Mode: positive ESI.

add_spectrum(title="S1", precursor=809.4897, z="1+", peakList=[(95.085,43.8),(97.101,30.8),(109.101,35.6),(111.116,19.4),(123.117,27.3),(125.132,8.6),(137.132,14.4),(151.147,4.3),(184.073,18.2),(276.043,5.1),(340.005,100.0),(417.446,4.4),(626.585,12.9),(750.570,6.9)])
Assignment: Small ions: 109.101 C8H13+, 97.101 C7H13+, 95.085 C7H11+. RT = 67.7 min

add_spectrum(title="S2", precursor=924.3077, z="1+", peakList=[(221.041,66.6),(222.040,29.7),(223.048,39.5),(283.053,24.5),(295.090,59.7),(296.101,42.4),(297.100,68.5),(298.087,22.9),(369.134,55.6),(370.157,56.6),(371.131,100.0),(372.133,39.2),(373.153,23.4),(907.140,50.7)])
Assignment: Likely siloxane background ion. This scan alone may not settle the call. RT = 67.7 min

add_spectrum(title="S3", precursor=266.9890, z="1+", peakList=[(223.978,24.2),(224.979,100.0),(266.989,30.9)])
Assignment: Likely inorganic or metal-containing ion. RT = 68.1 min

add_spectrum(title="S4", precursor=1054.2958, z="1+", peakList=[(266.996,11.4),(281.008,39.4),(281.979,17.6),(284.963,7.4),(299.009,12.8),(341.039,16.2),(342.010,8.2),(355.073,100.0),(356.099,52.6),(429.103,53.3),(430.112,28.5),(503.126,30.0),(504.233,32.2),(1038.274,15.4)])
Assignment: Likely siloxane background ion. This scan alone may not settle the call. RT = 68.5 min

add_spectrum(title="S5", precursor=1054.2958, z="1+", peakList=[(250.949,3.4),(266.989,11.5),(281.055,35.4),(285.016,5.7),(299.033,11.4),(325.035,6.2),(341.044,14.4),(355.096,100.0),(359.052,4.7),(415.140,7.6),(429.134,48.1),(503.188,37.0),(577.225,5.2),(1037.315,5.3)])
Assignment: Likely siloxane background ion. This scan alone may not settle the call. RT = 68.5 min

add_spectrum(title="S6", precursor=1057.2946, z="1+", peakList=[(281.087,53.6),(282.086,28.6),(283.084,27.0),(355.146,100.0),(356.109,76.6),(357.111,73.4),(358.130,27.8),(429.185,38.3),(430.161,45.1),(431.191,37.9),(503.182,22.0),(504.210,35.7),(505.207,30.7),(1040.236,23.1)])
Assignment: Likely siloxane background ion. This scan alone may not settle the call. RT = 68.5 min

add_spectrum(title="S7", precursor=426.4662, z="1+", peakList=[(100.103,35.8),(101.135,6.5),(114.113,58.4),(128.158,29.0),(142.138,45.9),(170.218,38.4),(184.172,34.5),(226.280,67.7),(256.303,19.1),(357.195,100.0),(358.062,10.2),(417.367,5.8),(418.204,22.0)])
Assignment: The ion is C28H60NO+. This scan alone may not settle the call. Much of the strong signal is not assigned to this ion. RT = 68.6 min

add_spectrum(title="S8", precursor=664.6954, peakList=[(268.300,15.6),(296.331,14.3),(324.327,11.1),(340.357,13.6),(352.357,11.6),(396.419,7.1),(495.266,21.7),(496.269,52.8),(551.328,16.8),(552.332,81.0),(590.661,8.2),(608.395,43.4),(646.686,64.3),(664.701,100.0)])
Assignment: Neutral losses: H2O to 646.686. RT = 68.6 min

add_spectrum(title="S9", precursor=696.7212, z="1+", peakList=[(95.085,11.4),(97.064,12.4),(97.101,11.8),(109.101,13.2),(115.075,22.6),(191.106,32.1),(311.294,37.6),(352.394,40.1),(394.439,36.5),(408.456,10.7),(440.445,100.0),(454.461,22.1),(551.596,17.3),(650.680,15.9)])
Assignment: Neutral losses: C2H6O to 650.680. Small ions: 115.075 C6H11O2+, 109.101 C8H13+, 97.101 C7H13+. Tentative formulas, best first: C45H94NO3+ (89% of fragment height). The first would be C45H93NO3 as [M+H]+. RT = 68.6 min

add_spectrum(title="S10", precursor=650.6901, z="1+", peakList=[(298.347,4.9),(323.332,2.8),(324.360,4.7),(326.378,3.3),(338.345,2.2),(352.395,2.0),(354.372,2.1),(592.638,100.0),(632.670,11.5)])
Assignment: Likely inorganic or metal-containing ion. This scan alone may not settle the call. RT = 68.7 min

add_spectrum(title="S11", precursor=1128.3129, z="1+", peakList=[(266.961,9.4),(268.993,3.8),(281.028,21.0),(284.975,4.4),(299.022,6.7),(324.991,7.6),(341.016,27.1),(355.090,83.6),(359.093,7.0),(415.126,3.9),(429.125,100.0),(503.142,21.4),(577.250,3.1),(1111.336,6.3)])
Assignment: Likely siloxane background ion. This scan alone may not settle the call. RT = 69.2 min

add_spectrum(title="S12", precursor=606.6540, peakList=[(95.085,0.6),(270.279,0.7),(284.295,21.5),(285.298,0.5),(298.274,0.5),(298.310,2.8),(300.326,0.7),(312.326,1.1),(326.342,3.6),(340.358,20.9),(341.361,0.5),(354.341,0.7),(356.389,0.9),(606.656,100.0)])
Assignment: Best ion formula, uncertain: C41H84NO+. RT = 69.3 min.
Ranked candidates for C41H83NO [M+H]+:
CCCCCCCCCCCCCCCCCCCCCC(=O)NCCCCCCCCCCCCCCCCCCC (in silico) (0.07)
CCCCCCCCCCCCCCCCCCCCCCCNC(=O)CCCCCCCCCCCCCCCCC (in silico) (0.05)
other (0.88)

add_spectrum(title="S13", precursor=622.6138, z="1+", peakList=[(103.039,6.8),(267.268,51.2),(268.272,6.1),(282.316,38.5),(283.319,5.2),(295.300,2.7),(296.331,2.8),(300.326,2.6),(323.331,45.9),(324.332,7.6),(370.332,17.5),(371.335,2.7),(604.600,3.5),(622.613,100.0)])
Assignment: Best ion formula, uncertain: C40H80NO3+. This scan alone may not settle the call. RT = 69.3 min

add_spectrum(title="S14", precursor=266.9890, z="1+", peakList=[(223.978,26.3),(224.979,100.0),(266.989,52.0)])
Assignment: Likely inorganic or metal-containing ion. RT = 69.5 min

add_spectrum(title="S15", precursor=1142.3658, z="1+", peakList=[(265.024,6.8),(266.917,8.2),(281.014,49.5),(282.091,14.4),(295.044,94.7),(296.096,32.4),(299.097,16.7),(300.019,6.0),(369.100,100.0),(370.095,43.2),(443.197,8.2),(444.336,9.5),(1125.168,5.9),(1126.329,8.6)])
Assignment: Likely siloxane background ion. This scan alone may not settle the call. RT = 69.6 min

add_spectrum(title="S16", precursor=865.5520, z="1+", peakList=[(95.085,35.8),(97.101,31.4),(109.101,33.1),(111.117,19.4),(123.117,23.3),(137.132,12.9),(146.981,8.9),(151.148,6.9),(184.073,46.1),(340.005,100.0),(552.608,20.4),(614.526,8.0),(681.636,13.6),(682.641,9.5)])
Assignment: Small ions: 109.101 C8H13+, 97.101 C7H13+, 95.085 C7H11+. RT = 69.9 min

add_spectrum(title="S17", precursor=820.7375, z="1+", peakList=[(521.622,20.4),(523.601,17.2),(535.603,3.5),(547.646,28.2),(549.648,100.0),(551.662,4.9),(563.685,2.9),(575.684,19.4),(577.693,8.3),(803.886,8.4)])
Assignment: The ion is C51H98NO6+. This scan alone may not settle the call. Much of the strong signal is not assigned to this ion. RT = 70.1 min

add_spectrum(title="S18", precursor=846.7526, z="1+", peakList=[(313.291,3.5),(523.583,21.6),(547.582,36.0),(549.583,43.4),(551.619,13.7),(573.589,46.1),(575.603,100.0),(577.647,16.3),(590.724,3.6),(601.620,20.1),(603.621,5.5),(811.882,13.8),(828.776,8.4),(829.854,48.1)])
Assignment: Best ion formula, uncertain: C53H100NO6+. RT = 70.3 min

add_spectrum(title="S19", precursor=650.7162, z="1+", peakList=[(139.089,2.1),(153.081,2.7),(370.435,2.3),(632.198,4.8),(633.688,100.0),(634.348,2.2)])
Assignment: Likely inorganic or metal-containing ion. This scan alone may not settle the call. RT = 70.4 min

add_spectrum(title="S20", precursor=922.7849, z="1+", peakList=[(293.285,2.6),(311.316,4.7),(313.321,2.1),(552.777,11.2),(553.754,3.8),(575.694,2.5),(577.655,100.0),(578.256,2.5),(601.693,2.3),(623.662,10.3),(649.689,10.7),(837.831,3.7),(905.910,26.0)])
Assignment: Best ion formula, uncertain: C59H104NO6+. RT = 70.5 min

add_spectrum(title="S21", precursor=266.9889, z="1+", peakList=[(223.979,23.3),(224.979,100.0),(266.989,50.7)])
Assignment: Likely inorganic or metal-containing ion. RT = 70.7 min

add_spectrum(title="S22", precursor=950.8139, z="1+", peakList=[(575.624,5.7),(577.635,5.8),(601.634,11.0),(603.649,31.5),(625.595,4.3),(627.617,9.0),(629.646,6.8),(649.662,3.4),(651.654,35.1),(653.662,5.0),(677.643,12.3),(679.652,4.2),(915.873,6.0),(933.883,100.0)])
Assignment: Best ion formula, uncertain: C61H108NO6+. This scan alone may not settle the call. Much of the strong signal is not assigned to this ion. RT = 70.8 min

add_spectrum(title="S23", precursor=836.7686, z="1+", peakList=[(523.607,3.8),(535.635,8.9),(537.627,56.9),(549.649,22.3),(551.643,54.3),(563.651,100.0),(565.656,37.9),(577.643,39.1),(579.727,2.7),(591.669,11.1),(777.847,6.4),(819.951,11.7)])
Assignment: The ion is C52H102NO6+. This scan alone may not settle the call. RT = 71.2 min

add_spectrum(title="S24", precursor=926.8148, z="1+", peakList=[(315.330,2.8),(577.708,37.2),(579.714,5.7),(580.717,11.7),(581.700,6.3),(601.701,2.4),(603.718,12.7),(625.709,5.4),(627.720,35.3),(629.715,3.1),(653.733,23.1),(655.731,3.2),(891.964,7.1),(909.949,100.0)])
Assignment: Best ion formula, uncertain: C59H108NO6+. This scan alone may not settle the call. RT = 71.2 min

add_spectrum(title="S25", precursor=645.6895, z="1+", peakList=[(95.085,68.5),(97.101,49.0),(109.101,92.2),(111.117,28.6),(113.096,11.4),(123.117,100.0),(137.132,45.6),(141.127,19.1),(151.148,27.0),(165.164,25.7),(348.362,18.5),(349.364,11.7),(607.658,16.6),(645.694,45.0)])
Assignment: Best ion formula, uncertain: C45H89O+. RT = 71.3 min

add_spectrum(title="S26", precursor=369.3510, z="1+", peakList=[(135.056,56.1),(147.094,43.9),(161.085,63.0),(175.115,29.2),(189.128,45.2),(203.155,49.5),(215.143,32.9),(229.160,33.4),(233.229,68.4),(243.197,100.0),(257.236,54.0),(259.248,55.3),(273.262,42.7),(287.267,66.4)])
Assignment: The ion is C27H45+. This scan alone may not settle the call. Much of the strong signal is not assigned to this ion. RT = 71.5 min

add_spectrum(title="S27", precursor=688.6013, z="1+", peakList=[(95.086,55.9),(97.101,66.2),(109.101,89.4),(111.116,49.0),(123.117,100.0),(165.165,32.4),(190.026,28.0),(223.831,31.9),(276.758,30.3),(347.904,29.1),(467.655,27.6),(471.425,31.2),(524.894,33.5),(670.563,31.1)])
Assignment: Best ion formula, uncertain: C47H78NO2+. RT = 71.7 min.
Ranked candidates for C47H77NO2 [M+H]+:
C=CC(=O)OC1CCC(C(=CC2CCC(N(C3CCC(C4CCCCC4)CC3)C3CCC(C4CCCCC4)CC3)CC2)C2CCCCC2)CC1 (0.14)
other (0.86)

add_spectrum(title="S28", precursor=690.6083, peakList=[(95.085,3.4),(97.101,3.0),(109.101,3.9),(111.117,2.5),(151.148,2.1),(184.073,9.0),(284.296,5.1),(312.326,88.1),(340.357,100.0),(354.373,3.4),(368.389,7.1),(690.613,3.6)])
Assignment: Best ion formula, uncertain: C47H78NO2+. The selected precursor is its M+2 isotope peak. RT = 71.7 min

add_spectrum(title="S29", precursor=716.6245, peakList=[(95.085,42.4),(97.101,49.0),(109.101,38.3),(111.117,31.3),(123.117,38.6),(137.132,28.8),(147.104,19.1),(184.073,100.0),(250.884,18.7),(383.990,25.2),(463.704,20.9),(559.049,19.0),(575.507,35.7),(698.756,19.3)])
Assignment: Small ions: 123.117 C9H15+, 97.101 C7H13+, 95.085 C7H11+. RT = 72.0 min

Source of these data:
Sample origin: Homo sapiens
MS platform: LTQ Orbitrap Velos
Run details: time: 0 h; treatment: mock infection (no virus); material: primary lung fibroblasts; method: lipidomics LC-MS/MS, positive mode, HSS T3, LTQ Orbitrap Velos
Dataset: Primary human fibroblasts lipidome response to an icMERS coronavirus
